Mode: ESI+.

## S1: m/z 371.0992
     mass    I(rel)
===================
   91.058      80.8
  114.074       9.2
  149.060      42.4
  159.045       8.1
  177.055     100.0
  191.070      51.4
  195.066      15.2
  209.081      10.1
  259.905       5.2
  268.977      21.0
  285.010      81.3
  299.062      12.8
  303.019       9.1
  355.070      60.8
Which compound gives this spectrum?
Likely metal adduct ion. Elutes at 9.2 min.

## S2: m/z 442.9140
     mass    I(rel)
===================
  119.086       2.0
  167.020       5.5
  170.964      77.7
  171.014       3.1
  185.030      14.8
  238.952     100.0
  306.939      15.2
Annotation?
Likely inorganic or metal-containing ion. Elutes at 11.2 min.

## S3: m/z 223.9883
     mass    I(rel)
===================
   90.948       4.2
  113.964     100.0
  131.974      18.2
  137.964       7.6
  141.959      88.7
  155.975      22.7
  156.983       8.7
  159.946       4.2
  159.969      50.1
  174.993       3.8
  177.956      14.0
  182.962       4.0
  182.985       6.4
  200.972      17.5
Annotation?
Likely inorganic or metal-containing ion. Elutes at 14.3 min.

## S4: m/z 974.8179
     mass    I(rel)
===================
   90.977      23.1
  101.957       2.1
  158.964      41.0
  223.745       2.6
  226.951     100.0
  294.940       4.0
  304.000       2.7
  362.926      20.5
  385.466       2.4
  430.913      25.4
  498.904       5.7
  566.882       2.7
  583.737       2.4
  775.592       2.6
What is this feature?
Likely salt cluster ion: C14H10O24F6Na13+. Elutes at 10.4 min.

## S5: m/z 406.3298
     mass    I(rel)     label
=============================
   97.065       4.6  C6H9O+
  125.134       4.7
  184.889       6.3
  209.080      12.8
  360.324      84.6 C22H43NNaO+ (loss of CH2O2)
  406.331     100.0 C23H45NNaO3+ (precursor)
What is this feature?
Tentative composition C23H45NNaO3+. Elutes at 10.4 min.
Ranked candidates for C23H45NO3 [M+Na]+: Serinolamide A, CCCCCCCCCCCCCC=CCCC(=O)N(C)C(CO)COC (11%); something else (89%)

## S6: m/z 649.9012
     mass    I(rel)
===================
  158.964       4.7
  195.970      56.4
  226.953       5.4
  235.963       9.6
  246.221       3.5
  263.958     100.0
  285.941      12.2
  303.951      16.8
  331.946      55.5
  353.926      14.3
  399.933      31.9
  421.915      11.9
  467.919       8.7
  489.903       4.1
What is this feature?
Likely inorganic or metal-containing ion. Elutes at 12.8 min.

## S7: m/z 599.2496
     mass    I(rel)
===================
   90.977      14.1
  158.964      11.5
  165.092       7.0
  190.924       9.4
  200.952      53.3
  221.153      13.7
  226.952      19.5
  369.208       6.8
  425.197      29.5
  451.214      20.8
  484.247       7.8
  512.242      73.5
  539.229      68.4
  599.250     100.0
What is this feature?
Tentative composition C33H35N4O7+. This spectrum alone may not be enough to confirm it. Elutes at 9.7 min.

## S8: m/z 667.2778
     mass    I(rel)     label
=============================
  171.013      11.8 C3H7O8+
  493.222      28.2
  515.208       7.0
  521.257      11.6 C32H33N4O3+ (loss of C5H6O5)
  551.269       9.5
  557.218       9.4
  565.246      22.1 C33H33N4O5+ (loss of C4H6O3)
  575.229      15.1 C34H31N4O5+ (loss of C3H8O3)
  579.260      23.0 C34H35N4O5+ (loss of C3H4O3)
  580.268     100.0
  607.255      57.5 C35H35N4O6+ (loss of C2H4O2)
  635.251      26.6 C36H35N4O7+ (loss of CH4O)
  649.267      12.1 C37H37N4O7+ (loss of H2O)
  667.276      60.2 C37H39N4O8+ (precursor)
Best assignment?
Likely formula C37H38N4O8 ([M+H]+, ion C37H39N4O8+). Class: Tetrapyrroles and derivatives. Elutes at 9.4 min.

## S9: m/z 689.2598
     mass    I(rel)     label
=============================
  280.898       2.0
  525.194       1.9
  543.235       3.3
  569.212       2.7
  579.260      10.0
  587.228       3.9 C33H32N4NaO5+ (loss of C4H6O3)
  598.218      11.8
  601.242      24.2 C34H34N4NaO5+ (loss of C3H4O3)
  602.249      29.7
  614.211       2.2
  629.235       4.6
  657.233      12.7 C36H34N4NaO7+ (loss of CH4O)
  661.264       2.0 C36H38N4NaO7+ (loss of CO)
  689.258     100.0 C37H38N4NaO8+ (precursor)
Annotation?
Likely formula C37H38N4O8 ([M+Na]+, ion C37H38N4NaO8+). Class: Tetrapyrroles and derivatives. Another ion of the same compound would help confirm this. Elutes at 9.4 min.

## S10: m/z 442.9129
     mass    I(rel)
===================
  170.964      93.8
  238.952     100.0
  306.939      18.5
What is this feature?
Likely inorganic or metal-containing ion. Elutes at 12.7 min.

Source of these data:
Source: Stachytarpheta cayennensis
Acquired on: Q Exactive
Preparation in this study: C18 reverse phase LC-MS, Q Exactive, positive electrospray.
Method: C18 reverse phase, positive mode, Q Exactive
Material: plant
Extract: methanol-water (4:1)
Latitude and longitude as deposited: 21.64 N, 158.06 W
Title: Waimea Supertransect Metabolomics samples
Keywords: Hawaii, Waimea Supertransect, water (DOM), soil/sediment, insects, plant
